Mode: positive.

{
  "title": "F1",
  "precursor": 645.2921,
  "peakList": [[334.1417, 1.00, "C19H21NNaO3+"], [335.1462, 0.21], [336.1544, 0.11], [337.1618, 0.04]]
}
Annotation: [2M+Na]+ of C19H21NO3; best candidate, uncertain: Piperettine, O=C(C=CC=CC=Cc1ccc2c(c1)OCO2)N1CCCCC1. Class: Benzodioxoles. This ion alone may not settle the call. (p = 0.59). RT = 6.9 min

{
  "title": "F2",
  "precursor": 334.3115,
  "peakList": [[95.0849, 0.06, "C7H11+"], [96.0440, 0.03, "C5H6NO+"], [98.0621, 0.03], [107.0879, 0.04], [109.1016, 0.05, "C8H13+"], [110.0612, 0.05, "C6H8NO+"], [117.0652, 0.02], [121.0998, 0.08], [123.1164, 0.02, "C9H15+"], [128.1068, 0.03, "C7H14NO+"], [140.1073, 0.04, "C8H14NO+ (C14H26 lost)"], [145.0993, 0.03], [154.1236, 0.11, "C9H16NO+ (C13H24 lost)"], [166.1228, 0.03, "C10H16NO+ (C12H24 lost)"], [168.1384, 0.03, "C10H18NO+ (C12H22 lost)"], [182.1493, 0.02], [261.2196, 0.02], [278.2526, 0.06], [334.3110, 1.00, "C22H40NO+ (precursor)"]]
}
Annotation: Tentative composition C22H40NO+. (p = 0.79). RT = 10.2 min

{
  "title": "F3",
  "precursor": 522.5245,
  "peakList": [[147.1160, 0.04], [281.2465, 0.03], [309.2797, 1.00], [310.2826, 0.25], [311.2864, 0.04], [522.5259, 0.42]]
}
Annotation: Ranked ion formulas (unconfirmed): C34H68NO2+ (score 0.75, explains 56%). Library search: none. RT = 10.7 min

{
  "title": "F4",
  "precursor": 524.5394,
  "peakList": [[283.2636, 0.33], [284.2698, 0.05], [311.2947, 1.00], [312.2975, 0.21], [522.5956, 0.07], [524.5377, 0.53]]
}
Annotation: Ranked ion formulas (unconfirmed): C34H70NO2+ (score 0.74, explains 71%). Top candidate: [M+H]+ of C34H69NO2. Assuming C34H70NO2+: fragment formulas: 311.2947 C20H39O2+, 283.2636 C18H35O2+. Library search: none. RT = 11.5 min

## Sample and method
Organism listed for the study: Homo sapiens
Instrument: maXis
This injection: material: child mattress dust; health: asthma
Study: Mattress Dust
Keywords: asthma
Repository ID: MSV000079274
